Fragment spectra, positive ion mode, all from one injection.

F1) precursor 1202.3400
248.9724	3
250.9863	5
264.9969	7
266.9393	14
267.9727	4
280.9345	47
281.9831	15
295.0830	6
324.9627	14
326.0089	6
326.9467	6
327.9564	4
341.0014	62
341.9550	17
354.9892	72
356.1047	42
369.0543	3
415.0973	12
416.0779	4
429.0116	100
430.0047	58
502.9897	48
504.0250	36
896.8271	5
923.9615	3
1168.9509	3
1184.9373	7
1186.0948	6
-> Reads as siloxane background ion. This scan alone may not settle the call. (p = 0.93). RT 26.0 min.

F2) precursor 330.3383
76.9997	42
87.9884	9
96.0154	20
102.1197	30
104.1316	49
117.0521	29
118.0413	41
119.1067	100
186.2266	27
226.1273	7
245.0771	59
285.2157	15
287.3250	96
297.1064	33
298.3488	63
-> Ion formula C20H44NO2+; adduct and structure open. Some main peaks are unassigned, so the spectrum may be mixed. RT 26.1 min.

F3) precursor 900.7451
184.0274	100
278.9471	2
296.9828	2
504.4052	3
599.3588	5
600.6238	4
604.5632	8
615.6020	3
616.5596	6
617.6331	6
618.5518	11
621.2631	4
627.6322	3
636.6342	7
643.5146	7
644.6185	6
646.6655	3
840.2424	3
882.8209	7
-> Ion formula C52H103NO8P+; adduct and structure open. This scan alone may not settle the call. RT 26.1 min.

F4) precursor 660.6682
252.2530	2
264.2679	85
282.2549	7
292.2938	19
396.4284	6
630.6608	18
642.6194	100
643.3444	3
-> Best ion formula, uncertain: C44H86NO2+. This scan alone may not settle the call. Some main peaks are unassigned, so the spectrum may be mixed. RT 26.2 min.

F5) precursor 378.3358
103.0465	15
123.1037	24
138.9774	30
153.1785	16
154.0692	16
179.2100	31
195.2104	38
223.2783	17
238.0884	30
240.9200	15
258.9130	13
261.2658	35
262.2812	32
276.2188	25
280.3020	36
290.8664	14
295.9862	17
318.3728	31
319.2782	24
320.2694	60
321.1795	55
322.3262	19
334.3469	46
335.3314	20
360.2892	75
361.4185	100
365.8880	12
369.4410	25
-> Best ion formula, uncertain: C22H45NNaO2+. This ion alone may not settle the call. Some main peaks are unassigned, so the spectrum may be mixed. RT 26.2 min.

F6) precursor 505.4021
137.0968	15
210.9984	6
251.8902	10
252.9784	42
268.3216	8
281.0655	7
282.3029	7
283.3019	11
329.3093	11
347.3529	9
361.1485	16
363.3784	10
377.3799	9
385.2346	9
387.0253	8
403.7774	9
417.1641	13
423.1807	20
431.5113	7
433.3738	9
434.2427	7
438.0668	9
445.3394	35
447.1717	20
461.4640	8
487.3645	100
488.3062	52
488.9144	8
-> Best ion formula, uncertain: C30H53N2O4+. This scan alone may not settle the call. RT 26.2 min.

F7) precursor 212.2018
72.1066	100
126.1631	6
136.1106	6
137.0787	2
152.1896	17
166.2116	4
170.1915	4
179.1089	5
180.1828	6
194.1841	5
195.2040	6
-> Best ion formula, uncertain: C13H26NO+. Some main peaks are unassigned, so the spectrum may be mixed. RT 26.2 min.

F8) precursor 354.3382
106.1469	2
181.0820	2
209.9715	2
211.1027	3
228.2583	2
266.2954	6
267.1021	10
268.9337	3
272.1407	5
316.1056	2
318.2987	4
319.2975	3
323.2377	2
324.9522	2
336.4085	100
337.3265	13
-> Best ion formula, uncertain: C22H44NO2+. This scan alone may not settle the call. Some main peaks are unassigned, so the spectrum may be mixed. RT 26.3 min.

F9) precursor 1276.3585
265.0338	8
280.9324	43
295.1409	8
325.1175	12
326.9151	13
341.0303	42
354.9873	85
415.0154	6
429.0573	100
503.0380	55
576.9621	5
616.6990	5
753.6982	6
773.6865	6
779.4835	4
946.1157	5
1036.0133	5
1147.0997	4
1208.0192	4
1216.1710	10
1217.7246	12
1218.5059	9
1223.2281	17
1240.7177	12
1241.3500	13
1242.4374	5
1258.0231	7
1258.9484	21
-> Reads as siloxane background ion. This scan alone may not settle the call. (p = 0.93). RT 26.4 min.

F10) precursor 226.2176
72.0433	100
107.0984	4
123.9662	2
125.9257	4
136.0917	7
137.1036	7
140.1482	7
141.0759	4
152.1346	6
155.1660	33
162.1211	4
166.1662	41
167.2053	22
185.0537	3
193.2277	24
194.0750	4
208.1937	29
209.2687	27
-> Best ion formula, uncertain: C14H28NO+. This scan alone may not settle the call. Some main peaks are unassigned, so the spectrum may be mixed. RT 26.4 min.

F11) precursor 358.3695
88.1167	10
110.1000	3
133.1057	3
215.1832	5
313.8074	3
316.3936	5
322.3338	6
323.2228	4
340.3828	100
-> Best ion formula, uncertain: C22H48NO2+. RT 26.5 min.

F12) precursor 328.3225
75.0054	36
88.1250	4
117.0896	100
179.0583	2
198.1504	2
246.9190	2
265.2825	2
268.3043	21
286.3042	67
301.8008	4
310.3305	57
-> Ion formula C20H42NO2+; adduct and structure open. This scan alone may not settle the call. Some main peaks are unassigned, so the spectrum may be mixed. RT 26.5 min.

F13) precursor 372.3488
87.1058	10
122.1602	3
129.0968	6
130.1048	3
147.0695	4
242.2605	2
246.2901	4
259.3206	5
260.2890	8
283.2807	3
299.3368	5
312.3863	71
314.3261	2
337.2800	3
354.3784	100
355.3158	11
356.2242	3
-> Best ion formula, uncertain: C22H46NO3+. This ion alone may not settle the call. Some main peaks are unassigned, so the spectrum may be mixed. RT 26.5 min.

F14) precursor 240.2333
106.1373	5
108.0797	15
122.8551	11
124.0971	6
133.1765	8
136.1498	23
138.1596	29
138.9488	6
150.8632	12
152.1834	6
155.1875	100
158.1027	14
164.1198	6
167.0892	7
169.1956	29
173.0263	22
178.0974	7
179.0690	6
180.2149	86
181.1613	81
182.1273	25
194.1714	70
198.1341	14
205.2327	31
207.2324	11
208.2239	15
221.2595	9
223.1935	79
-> Best ion formula, uncertain: C15H30NO+. Some main peaks are unassigned, so the spectrum may be mixed. RT 26.5 min.

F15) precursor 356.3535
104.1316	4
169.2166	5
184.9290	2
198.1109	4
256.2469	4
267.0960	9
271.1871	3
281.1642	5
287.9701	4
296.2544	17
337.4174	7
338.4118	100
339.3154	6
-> Ion formula C22H46NO2+; adduct and structure open. This scan alone may not settle the call. Some main peaks are unassigned, so the spectrum may be mixed. RT 26.6 min.

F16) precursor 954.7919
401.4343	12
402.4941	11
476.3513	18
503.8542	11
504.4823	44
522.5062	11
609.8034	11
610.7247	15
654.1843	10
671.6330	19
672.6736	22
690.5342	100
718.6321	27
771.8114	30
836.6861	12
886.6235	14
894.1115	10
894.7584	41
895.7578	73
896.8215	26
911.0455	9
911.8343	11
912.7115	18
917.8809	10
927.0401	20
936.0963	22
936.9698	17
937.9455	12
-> Best ion formula, uncertain: C56H109NO8P+. This ion alone may not settle the call. RT 26.6 min.

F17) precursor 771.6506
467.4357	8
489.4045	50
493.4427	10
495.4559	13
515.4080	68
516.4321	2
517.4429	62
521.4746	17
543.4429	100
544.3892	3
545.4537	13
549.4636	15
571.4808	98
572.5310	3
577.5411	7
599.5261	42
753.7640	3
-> Best ion formula, uncertain: C47H88NaO6+. This ion alone may not settle the call. RT 26.8 min.

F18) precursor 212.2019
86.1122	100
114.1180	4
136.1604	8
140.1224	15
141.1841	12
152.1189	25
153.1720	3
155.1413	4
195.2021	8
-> Best ion formula, uncertain: C13H26NO+. Some main peaks are unassigned, so the spectrum may be mixed. RT 26.9 min.

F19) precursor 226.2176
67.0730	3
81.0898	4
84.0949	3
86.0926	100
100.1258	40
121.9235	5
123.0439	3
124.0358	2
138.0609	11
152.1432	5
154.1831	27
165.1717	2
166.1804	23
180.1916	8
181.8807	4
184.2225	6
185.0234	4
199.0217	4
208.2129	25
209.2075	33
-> Best ion formula, uncertain: C14H28NO+. Some main peaks are unassigned, so the spectrum may be mixed. RT 26.9 min.

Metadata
Organism or sample type: Homo sapiens
Acquired on: LTQ Orbitrap Velos
Sample: time: 48 h; strain: HEK293T; material: cells; treatment: viral protein NSP6 plasmid
Title: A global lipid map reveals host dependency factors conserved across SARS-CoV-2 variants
